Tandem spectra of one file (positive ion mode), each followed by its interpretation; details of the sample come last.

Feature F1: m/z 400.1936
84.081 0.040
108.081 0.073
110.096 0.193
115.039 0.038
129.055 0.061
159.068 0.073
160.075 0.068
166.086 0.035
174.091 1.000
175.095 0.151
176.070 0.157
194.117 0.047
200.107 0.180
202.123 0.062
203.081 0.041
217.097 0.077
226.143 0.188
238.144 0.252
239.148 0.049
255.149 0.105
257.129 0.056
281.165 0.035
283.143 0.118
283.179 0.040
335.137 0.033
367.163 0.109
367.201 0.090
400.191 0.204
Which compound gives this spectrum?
C22H27N2O5+; most likely C22H26N2O5 as [M+H]+. No structure assigned. What was isolated is the M+1 isotope of that ion. Confidence 0.83. Observed at 14.9 min.

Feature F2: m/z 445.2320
89.060 0.013
95.049 0.023 C6H7O+
110.097 0.011 C7H12N+
152.107 0.014 C9H14NO+
155.070 0.019 C8H11O3+
160.076 0.015 C10H10NO+
174.091 0.041 C11H12NO+
177.078 0.012
188.070 0.018 C11H10NO2+
190.086 0.241 C11H12NO2+
191.089 0.026
202.087 0.032 C12H12NO2+
204.102 0.016 C12H14NO2+
210.113 0.009
224.128 0.012 C12H18NO3+
229.098 0.018 C13H13N2O2+
283.142 0.011
300.122 0.009
301.155 0.044 C17H21N2O3+ (C7H12O3 lost)
302.157 0.010
327.168 0.011
399.192 0.011 C22H27N2O5+ (C2H6O lost)
413.207 0.025 C23H29N2O5+ (CH4O lost)
414.210 0.009
415.222 0.038 C23H31N2O5+ (CH2O lost)
427.226 0.023
443.219 0.028
445.234 1.000 C24H33N2O6+ (precursor)
Annotation?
C24H33N2O6+; most likely C24H32N2O6 as [M+H]+. No structure assigned. Confidence 0.89. Observed at 14.9 min.

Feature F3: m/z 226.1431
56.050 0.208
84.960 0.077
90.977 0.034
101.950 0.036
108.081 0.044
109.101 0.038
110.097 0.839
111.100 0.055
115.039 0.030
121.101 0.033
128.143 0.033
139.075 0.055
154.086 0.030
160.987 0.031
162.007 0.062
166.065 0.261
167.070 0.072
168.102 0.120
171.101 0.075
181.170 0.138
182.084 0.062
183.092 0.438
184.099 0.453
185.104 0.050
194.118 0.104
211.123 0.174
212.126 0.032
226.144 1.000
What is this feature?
Ion formula C12H20NO3+; adduct and structure open. May be an in-source fragment. Observed at 14.9 min.

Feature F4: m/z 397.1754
107.967 0.028
174.091 0.030 C11H12NO+
186.092 0.054 C12H12NO+
227.118 0.046 C14H15N2O+ (C8H10O4 lost)
249.102 0.033 C16H13N2O+ (C6H12O4 lost)
251.118 0.030 C16H15N2O+ (C6H10O4 lost)
257.131 0.030
276.090 0.155 C17H12N2O2+•
277.096 0.113 C17H13N2O2+ (C5H12O3 lost)
277.133 0.164 C18H17N2O+ (C4H8O4 lost)
279.149 0.033 C18H19N2O+ (C4H6O4 lost)
305.094 0.038
305.127 0.094 C19H17N2O2+ (C3H8O3 lost)
309.122 0.044 C18H17N2O3+ (C4H8O2 lost)
333.123 0.220 C20H17N2O3+ (C2H8O2 lost)
334.128 0.135
337.154 0.216 C20H21N2O3+ (C2H4O2 lost)
338.159 0.051
351.133 0.229 C20H19N2O4+ (C2H6O lost)
352.137 0.057
365.149 0.310 C21H21N2O4+ (CH4O lost)
366.154 0.121
367.163 0.064
369.180 0.046 C21H25N2O4+ (CO lost)
381.180 0.030
395.152 0.046
395.200 0.185
397.175 1.000 C22H25N2O5+ (precursor)
Annotation?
C22H25N2O5+; most likely C22H24N2O5 as [M+H]+. No structure assigned. Confidence 0.82. Observed at 14.8 min.

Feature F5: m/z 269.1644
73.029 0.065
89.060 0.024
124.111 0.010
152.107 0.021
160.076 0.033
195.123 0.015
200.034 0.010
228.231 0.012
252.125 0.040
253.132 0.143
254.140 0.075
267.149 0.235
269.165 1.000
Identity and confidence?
Ion formula C17H21N2O+; adduct and structure open. Observed at 14.8 min.

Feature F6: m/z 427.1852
238.110 0.015 C15H14N2O+•
239.117 0.008 C15H15N2O+ (C8H12O5 lost)
262.110 0.009
263.118 0.060 C17H15N2O+ (C6H12O5 lost)
264.122 0.010
265.096 0.026 C16H13N2O2+ (C7H14O4 lost)
279.112 0.016 C17H15N2O2+ (C6H12O4 lost)
279.148 0.016 C18H19N2O+ (C5H8O5 lost)
281.092 0.010 C16H13N2O3+ (C7H14O3 lost)
292.157 0.077 C19H20N2O+•
293.160 0.018
294.136 0.010 C15H20NO5+ (C8H7NO lost)
297.123 0.105 C17H17N2O3+ (C6H10O3 lost)
298.129 0.021
307.108 0.012 C18H15N2O3+ (C5H12O3 lost)
307.144 0.011 C19H19N2O2+ (C4H8O4 lost)
309.159 0.032 C19H21N2O2+ (C4H6O4 lost)
311.137 0.008
321.124 0.009 C19H17N2O3+ (C4H10O3 lost)
351.170 0.030 C21H23N2O3+ (C2H4O3 lost)
367.165 0.016 C21H23N2O4+ (C2H4O2 lost)
383.159 0.016 C21H23N2O5+ (C2H4O lost)
395.160 0.033 C22H23N2O5+ (CH4O lost)
396.165 0.010
399.191 0.033 C22H27N2O5+ (CO lost)
411.154 0.040 C22H23N2O6+ (CH4 lost)
412.159 0.027
427.186 1.000 C23H27N2O6+ (precursor)
Annotation?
C23H27N2O6+; most likely C23H26N2O6 as [M+H]+. No structure assigned. Confidence 0.87. Observed at 14.9 min.

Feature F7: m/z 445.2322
75.044 0.011 C3H7O2+
89.060 0.019
95.049 0.032 C6H7O+
115.039 0.012 C5H7O3+
123.080 0.015 C8H11O+
155.071 0.018 C8H11O3+
174.092 0.032 C11H12NO+
178.087 0.015 C10H12NO2+
188.071 0.019 C11H10NO2+
190.086 0.204 C11H12NO2+
191.090 0.028
202.086 0.033 C12H12NO2+
206.081 0.018 C11H12NO3+
210.112 0.014 C11H16NO3+
224.129 0.013 C12H18NO3+
229.098 0.039 C13H13N2O2+
236.129 0.014 C13H18NO3+
239.152 0.013
268.155 0.011 C14H22NO4+ (C10H11NO2 lost)
283.147 0.011 C22H19+ (C2H14N2O6 lost)
301.154 0.046 C17H21N2O3+ (C7H12O3 lost)
327.170 0.015 C19H23N2O3+ (C5H10O3 lost)
399.193 0.013 C22H27N2O5+ (C2H6O lost)
413.209 0.033 C23H29N2O5+ (CH4O lost)
414.212 0.011
427.226 0.023
443.218 0.028
445.234 1.000 C24H33N2O6+ (precursor)
Which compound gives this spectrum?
C24H33N2O6+; most likely C24H32N2O6 as [M+H]+. No structure assigned. Confidence 0.88. Observed at 14.8 min.

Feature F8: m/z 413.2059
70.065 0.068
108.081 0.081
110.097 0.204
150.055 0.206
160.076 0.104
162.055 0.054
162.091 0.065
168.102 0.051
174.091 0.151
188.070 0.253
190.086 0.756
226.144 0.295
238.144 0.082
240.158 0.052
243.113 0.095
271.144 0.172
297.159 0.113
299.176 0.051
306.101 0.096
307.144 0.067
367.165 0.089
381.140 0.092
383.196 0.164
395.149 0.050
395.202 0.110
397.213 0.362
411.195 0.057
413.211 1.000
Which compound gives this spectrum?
Precursor loses CH2O to 383.196, C2H6O to 367.165. Fragments with one fitting formula: 110.097 C7H12N+, 108.081 C7H10N+, 70.065 C4H8N+. Tentative formulas, best first: C23H29N2O5+, score 0.14. Observed at 14.9 min.

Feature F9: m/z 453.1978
70.065 0.025 C4H8N+
88.899 0.019
144.131 0.028
155.071 0.063 C8H11O3+
173.081 0.033 C8H13O4+
184.940 0.021
211.060 0.104 C10H11O5+
217.108 0.034 C10H17O5+
219.078 0.094
240.159 0.056 C13H22NO3+
265.129 0.049
283.180 0.027
290.135 0.178 C14H21NNaO4+ (C9H9NO2 lost)
291.139 0.050
413.266 0.029
435.189 0.185 C23H28N2NaO5+ (H2O lost)
436.191 0.052
453.200 1.000 C23H30N2NaO6+ (precursor)
Best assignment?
C23H30N2NaO6+; most likely C23H30N2O6 as [M+Na]+. No structure assigned. This ion alone may not settle the call. Confidence 0.86. Observed at 14.8 min.

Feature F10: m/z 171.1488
55.055 0.044 C4H7+ (C5H12N2O lost)
72.045 0.479 C3H6NO+ (C6H13N lost)
83.086 0.125 C6H11+ (C3H8N2O lost)
88.953 0.050
89.071 0.717 C3H9N2O+ (C6H10 lost)
90.074 0.023
148.977 0.044
171.149 1.000 C9H19N2O+ (precursor)
Identity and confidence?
C9H19N2O+; most likely C9H18N2O as [M+H]+. No structure assigned. Confidence 0.89. Observed at 14.9 min.
Chance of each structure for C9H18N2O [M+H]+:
- 3-Cyclohexyl-1,1-dimethylurea, CN(C)C(=O)NC1CCCCC1: 0.14
- something else: 0.86

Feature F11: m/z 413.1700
70.065 0.032
108.081 0.034
110.096 0.125 C7H12N+
115.039 0.032
150.055 0.041 C8H8NO2+
160.076 0.036
162.055 0.042 C9H8NO2+
162.091 0.062 C10H12NO+
174.091 0.107 C11H12NO+
175.062 0.082
188.071 0.052 C11H10NO2+
190.086 1.000 C11H12NO2+
202.086 0.037
226.143 0.196 C12H20NO3+ (C10H5NO3 lost)
238.144 0.150 C13H20NO3+ (C9H5NO3 lost)
240.159 0.081
271.144 0.110 C16H19N2O2+ (C6H6O4 lost)
297.159 0.041 C18H21N2O2+ (C4H4O4 lost)
306.099 0.034
381.141 0.035
383.196 0.096
397.213 0.114
413.168 0.064 C22H25N2O6+ (precursor)
What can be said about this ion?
C22H25N2O6+; most likely C22H24N2O6 as [M+H]+. No structure assigned. Confidence 0.86. Observed at 14.8 min.

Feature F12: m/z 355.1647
73.029 0.019 C3H5O2+
89.059 0.010
110.097 0.010
144.081 0.096 C10H10N+
158.096 0.010
174.091 0.012 C11H12NO+ (C9H11NO3 lost)
193.050 0.026 C10H9O4+ (C10H14N2 lost)
211.086 0.016 C13H11N2O+ (C7H12O3 lost)
212.128 0.027 C11H18NO3+ (C9H5NO lost)
215.082 0.010
230.140 0.015
237.102 0.023 C15H13N2O+ (C5H10O3 lost)
255.113 0.015 C15H15N2O2+ (C5H8O2 lost)
267.112 0.011
280.120 0.020
283.144 0.176 C17H19N2O2+ (C3H4O2 lost)
293.118 0.024 C19H17O3+ (CH6N2O lost)
295.144 0.281 C18H19N2O2+ (C2H4O2 lost)
296.147 0.044
308.113 0.014
323.136 0.010
323.174 0.012
337.154 0.062 C20H21N2O3+ (H2O lost)
340.141 0.044 C19H20N2O4+•
341.146 0.015
353.146 0.012
353.185 0.043
355.164 1.000 C20H23N2O4+ (precursor)
Best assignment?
C20H23N2O4+; most likely C20H22N2O4 as [M+H]+. No structure assigned. Confidence 0.83. Observed at 14.8 min.
Chance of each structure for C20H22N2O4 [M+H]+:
- Diazaquinomycin A, CCCc1c2c([nH]c(=O)c1C)C(=O)c1[nH]c(=O)c(C)c(CCC)c1C2=O: 0.08
- CC1(C)C(=O)N(CCC(=O)O)c2cc3c4c([nH]c3cc21)C(=O)CCCC4: 0.03
- something else: 0.89

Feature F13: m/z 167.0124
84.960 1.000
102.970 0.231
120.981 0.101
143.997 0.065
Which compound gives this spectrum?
Likely inorganic or metal-containing ion. Confidence 0.80. Observed at 14.8 min.

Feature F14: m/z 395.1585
185.071 0.141 C11H9N2O+
222.114 0.034
227.118 0.033
261.102 0.039
274.074 0.066
275.083 0.113 C17H11N2O2+ (C5H12O3 lost)
275.118 0.728 C18H15N2O+ (C4H8O4 lost)
276.089 0.045
276.122 0.157
303.076 0.032
303.112 0.547 C19H15N2O2+ (C3H8O3 lost)
304.116 0.138
305.125 0.039
307.107 0.032
331.106 0.293 C20H15N2O3+ (C2H8O2 lost)
332.109 0.077
335.139 1.000 C20H19N2O3+ (C2H4O2 lost)
336.142 0.236
337.149 0.036
349.118 0.396 C20H17N2O4+ (C2H6O lost)
350.122 0.095
363.133 0.752 C21H19N2O4+ (CH4O lost)
364.137 0.211
365.147 0.056
395.159 0.815 C22H23N2O5+ (precursor)
Annotation?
C22H23N2O5+; most likely C22H22N2O5 as [M+H]+. No structure assigned. Confidence 0.86. Observed at 14.9 min.

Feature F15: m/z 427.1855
82.065 0.018 C5H8N+
108.081 0.098 C7H10N+
174.092 0.018 C11H12NO+
188.071 0.019 C11H10NO2+
190.086 0.024 C11H12NO2+
206.118 0.019 C12H16NO2+
222.113 0.017 C12H16NO3+
233.092 0.011 C12H13N2O3+ (C11H14O3 lost)
238.110 0.018 C15H14N2O+•
243.113 0.013 C14H15N2O2+ (C9H12O4 lost)
263.118 0.060 C17H15N2O+ (C6H12O5 lost)
264.121 0.016
265.098 0.030 C16H13N2O2+ (C7H14O4 lost)
279.113 0.016 C17H15N2O2+ (C6H12O4 lost)
292.157 0.074 C19H20N2O+•
293.161 0.015
297.123 0.099 C17H17N2O3+ (C6H10O3 lost)
298.127 0.021
309.158 0.031 C16H23NO5+•
339.134 0.013 C19H19N2O4+ (C4H8O2 lost)
351.169 0.028 C21H23N2O3+ (C2H4O3 lost)
383.160 0.013 C21H23N2O5+ (C2H4O lost)
395.160 0.026 C22H23N2O5+ (CH4O lost)
399.192 0.038 C22H27N2O5+ (CO lost)
400.193 0.012
411.148 0.024
412.158 0.019
427.186 1.000 C23H27N2O6+ (precursor)
Identity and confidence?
C23H27N2O6+; most likely C23H26N2O6 as [M+H]+. No structure assigned. Confidence 0.85. Observed at 14.8 min.

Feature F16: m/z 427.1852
108.081 0.017 C7H10N+
238.110 0.020 C15H14N2O+•
239.116 0.009
263.117 0.059 C17H15N2O+ (C6H12O5 lost)
264.121 0.013
265.097 0.032 C16H13N2O2+ (C7H14O4 lost)
266.100 0.009
279.113 0.023 C17H15N2O2+ (C6H12O4 lost)
292.157 0.062 C19H20N2O+•
293.160 0.018
294.135 0.009 C15H20NO5+ (C8H7NO lost)
297.123 0.100 C17H17N2O3+ (C6H10O3 lost)
298.126 0.016
307.107 0.013 C18H15N2O3+ (C5H12O3 lost)
307.143 0.008 C19H19N2O2+ (C4H8O4 lost)
309.158 0.028 C16H23NO5+•
339.133 0.009 C19H19N2O4+ (C4H8O2 lost)
351.170 0.027 C21H23N2O3+ (C2H4O3 lost)
367.164 0.018 C21H23N2O4+ (C2H4O2 lost)
383.159 0.015 C21H23N2O5+ (C2H4O lost)
391.167 0.008 C23H23N2O4+ (2 H2O lost)
395.158 0.021 C22H23N2O5+ (CH4O lost)
399.191 0.024 C22H27N2O5+ (CO lost)
400.194 0.011
411.153 0.029 C22H23N2O6+ (CH4 lost)
412.161 0.021 C22H24N2O6+•
425.170 0.013
427.186 1.000 C23H27N2O6+ (precursor)
Identity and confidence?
C23H27N2O6+; most likely C23H26N2O6 as [M+H]+. No structure assigned. Confidence 0.87. Observed at 14.8 min.

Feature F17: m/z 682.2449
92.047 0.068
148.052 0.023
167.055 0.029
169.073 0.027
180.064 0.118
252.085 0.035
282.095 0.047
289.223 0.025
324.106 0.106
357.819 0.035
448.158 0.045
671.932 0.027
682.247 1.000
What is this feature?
Tentative formulas, best first: C33H41NNaO13+, score 0.12. Observed at 14.9 min.

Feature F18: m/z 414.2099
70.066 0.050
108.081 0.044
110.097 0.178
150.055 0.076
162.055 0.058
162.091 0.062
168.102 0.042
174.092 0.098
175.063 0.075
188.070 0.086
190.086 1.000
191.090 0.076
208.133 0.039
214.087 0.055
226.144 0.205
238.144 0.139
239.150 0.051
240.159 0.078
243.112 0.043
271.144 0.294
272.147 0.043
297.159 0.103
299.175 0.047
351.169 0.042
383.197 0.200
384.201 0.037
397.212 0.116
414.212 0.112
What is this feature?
C23H29N2O5+; most likely C23H28N2O5 as [M+H]+. No structure assigned. What was isolated is the M+1 isotope of that ion. Confidence 0.82. Observed at 14.8 min.

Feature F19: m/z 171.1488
55.055 0.036 C4H7+ (C5H12N2O lost)
72.045 0.491 C3H6NO+ (C6H13N lost)
83.086 0.143 C6H11+ (C3H8N2O lost)
88.953 0.051
89.071 0.723 C3H9N2O+ (C6H10 lost)
90.074 0.033
148.977 0.041
171.149 1.000 C9H19N2O+ (precursor)
What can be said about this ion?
C9H19N2O+; most likely C9H18N2O as [M+H]+. No structure assigned. Confidence 0.89. Observed at 14.8 min.
Chance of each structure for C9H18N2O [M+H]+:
- 3-Cyclohexyl-1,1-dimethylurea, CN(C)C(=O)NC1CCCCC1: 0.14
- something else: 0.86

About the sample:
Sample origin: Mitragyna speciosa
MS platform: Q Exactive Plus
Material: leaf
Method: positive mode, Q Exactive Plus
Strain: red vein
Dataset: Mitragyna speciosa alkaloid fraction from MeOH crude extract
